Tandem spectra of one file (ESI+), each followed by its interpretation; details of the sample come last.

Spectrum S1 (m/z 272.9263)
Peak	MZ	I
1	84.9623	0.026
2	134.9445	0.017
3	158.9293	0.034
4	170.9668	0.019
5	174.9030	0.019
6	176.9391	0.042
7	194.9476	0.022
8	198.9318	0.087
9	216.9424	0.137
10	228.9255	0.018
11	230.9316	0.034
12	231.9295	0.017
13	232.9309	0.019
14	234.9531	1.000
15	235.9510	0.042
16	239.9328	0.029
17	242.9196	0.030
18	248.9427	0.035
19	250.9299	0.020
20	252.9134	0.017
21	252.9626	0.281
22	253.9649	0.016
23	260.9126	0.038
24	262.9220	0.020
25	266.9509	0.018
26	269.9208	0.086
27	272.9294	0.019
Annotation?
Reads as inorganic or metal-containing ion. Estimated probability 0.80. Eluted at 1.5 min.

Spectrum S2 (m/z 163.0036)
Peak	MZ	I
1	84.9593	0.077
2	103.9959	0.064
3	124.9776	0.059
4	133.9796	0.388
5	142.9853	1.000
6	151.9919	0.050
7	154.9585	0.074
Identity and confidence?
Reads as inorganic or metal-containing ion. Estimated probability 0.80. Eluted at 1.6 min.

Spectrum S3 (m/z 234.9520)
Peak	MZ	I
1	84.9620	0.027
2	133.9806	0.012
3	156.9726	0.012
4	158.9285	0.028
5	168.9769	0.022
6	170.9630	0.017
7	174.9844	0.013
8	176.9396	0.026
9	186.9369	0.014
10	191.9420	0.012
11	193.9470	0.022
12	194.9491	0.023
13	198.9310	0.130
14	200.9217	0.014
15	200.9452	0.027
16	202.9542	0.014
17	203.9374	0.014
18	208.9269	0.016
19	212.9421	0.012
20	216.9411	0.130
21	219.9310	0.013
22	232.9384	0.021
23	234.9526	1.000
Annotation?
Reads as inorganic or metal-containing ion. Estimated probability 0.80. Eluted at 1.6 min.

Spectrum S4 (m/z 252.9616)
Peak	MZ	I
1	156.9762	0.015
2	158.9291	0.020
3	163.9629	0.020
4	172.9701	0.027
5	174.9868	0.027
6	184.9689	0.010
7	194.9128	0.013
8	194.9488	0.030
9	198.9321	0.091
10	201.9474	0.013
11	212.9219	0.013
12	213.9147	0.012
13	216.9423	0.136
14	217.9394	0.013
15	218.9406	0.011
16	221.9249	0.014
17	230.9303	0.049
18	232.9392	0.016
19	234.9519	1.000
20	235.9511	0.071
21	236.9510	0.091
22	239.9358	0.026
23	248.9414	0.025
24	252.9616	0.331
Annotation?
Reads as inorganic or metal-containing ion. Estimated probability 0.80. Eluted at 1.6 min.

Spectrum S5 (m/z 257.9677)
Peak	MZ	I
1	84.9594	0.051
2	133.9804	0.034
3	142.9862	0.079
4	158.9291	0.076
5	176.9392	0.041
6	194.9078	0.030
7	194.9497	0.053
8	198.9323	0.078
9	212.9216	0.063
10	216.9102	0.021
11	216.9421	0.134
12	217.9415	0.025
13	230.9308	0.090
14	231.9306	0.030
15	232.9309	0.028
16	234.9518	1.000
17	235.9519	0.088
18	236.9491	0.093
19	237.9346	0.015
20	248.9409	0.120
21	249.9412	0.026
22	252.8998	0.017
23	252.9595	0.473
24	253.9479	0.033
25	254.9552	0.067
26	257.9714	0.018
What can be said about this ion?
Reads as inorganic or metal-containing ion. Estimated probability 0.80. Eluted at 1.7 min.

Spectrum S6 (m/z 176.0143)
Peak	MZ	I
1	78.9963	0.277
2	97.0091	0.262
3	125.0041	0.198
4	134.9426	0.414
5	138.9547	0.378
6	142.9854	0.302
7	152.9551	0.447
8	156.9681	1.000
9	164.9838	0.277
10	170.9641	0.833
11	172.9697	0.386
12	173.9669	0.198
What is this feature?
Reads as inorganic or metal-containing ion. Estimated probability 0.80. Eluted at 1.7 min.

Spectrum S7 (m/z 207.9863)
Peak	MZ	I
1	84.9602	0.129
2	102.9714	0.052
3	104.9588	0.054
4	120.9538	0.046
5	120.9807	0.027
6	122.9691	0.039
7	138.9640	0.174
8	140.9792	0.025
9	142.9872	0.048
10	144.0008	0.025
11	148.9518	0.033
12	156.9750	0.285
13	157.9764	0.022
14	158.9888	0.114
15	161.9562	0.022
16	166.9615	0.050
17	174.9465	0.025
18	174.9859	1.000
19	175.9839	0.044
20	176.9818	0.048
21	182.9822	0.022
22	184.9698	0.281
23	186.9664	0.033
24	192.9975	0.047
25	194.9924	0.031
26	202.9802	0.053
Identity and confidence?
Reads as inorganic or metal-containing ion. Estimated probability 0.80. Eluted at 1.7 min.

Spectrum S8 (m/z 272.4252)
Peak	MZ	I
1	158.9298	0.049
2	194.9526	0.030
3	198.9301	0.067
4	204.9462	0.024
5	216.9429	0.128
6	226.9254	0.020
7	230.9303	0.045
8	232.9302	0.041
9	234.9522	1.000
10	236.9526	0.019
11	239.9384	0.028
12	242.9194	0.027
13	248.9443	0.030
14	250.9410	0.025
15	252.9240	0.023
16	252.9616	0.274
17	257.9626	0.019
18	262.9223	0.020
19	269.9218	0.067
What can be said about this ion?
Reads as inorganic or metal-containing ion. Estimated probability 0.80. Eluted at 1.7 min.

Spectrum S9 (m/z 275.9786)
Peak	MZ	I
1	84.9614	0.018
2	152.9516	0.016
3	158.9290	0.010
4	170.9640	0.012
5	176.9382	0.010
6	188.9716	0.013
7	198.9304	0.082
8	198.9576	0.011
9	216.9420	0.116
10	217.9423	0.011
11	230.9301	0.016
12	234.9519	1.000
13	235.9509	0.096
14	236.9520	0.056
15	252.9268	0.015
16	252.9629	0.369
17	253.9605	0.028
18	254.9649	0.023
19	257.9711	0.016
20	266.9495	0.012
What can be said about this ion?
Reads as inorganic or metal-containing ion. Estimated probability 0.80. Eluted at 1.8 min.

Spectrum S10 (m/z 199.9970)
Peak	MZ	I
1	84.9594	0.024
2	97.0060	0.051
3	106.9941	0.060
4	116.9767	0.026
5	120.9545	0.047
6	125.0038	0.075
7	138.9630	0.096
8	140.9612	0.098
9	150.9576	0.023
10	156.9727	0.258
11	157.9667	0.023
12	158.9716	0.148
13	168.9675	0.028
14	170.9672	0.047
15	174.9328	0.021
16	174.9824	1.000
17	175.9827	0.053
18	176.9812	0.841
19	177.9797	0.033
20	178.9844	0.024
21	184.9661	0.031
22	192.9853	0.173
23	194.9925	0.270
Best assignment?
Reads as inorganic or metal-containing ion. Estimated probability 0.80. Eluted at 1.8 min.

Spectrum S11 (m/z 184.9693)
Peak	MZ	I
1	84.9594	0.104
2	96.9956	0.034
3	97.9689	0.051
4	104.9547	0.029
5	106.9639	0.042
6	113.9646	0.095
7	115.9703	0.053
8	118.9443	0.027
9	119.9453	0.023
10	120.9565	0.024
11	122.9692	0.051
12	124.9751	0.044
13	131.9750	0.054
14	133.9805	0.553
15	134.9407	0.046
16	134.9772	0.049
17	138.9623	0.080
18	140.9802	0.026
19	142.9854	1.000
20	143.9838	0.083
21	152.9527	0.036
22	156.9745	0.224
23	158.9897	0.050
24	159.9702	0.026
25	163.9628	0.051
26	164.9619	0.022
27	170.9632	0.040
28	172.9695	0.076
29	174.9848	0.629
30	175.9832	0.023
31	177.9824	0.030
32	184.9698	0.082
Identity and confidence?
Reads as inorganic or metal-containing ion. Estimated probability 0.80. Eluted at 1.8 min.

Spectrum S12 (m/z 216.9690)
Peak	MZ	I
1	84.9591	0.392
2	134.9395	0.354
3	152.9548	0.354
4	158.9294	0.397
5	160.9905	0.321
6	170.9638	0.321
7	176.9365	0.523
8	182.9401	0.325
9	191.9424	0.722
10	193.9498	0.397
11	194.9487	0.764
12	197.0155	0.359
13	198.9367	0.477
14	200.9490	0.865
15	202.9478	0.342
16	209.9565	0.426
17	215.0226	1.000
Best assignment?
Reads as inorganic or metal-containing ion. Estimated probability 0.80. Eluted at 1.8 min.

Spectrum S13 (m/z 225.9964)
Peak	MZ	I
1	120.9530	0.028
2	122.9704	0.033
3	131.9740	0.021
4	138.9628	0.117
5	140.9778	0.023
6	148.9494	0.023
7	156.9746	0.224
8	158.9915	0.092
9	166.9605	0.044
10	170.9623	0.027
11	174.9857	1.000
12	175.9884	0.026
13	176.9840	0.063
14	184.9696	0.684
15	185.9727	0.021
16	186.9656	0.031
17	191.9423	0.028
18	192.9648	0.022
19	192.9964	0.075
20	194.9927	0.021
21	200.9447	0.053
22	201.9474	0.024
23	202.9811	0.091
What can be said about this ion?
Reads as inorganic or metal-containing ion. Estimated probability 0.80. Eluted at 1.8 min.

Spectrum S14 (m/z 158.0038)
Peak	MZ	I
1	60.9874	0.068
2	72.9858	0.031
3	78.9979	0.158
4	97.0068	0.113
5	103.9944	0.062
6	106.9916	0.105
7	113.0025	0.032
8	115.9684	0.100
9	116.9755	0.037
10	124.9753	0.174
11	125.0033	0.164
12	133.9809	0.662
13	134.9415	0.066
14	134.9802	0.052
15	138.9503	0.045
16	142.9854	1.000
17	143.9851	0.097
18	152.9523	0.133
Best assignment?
Reads as inorganic or metal-containing ion. Estimated probability 0.80. Eluted at 2.0 min.

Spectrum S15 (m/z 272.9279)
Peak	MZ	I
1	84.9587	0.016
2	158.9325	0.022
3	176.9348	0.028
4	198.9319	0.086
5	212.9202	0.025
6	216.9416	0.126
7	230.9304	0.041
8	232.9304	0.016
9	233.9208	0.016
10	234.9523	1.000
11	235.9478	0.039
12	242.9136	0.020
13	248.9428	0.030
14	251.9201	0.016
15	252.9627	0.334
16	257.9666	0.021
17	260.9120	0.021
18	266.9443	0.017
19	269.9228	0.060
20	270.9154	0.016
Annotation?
Reads as inorganic or metal-containing ion. Estimated probability 0.80. Eluted at 2.1 min.

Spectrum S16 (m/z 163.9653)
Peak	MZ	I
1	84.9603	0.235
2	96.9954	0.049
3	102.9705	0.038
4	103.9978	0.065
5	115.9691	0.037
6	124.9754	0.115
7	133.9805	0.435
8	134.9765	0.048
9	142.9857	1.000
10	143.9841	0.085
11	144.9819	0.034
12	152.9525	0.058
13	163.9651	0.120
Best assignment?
Reads as inorganic or metal-containing ion. Estimated probability 0.80. Eluted at 2.1 min.

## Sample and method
Organism: Mus musculus
Instrument: impact
Preparation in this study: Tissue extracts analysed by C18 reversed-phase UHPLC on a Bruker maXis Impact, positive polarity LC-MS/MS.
Run details: method: C18 RP-UHPLC positive maXis Impact; treatment: GBS colonization; material: cervix
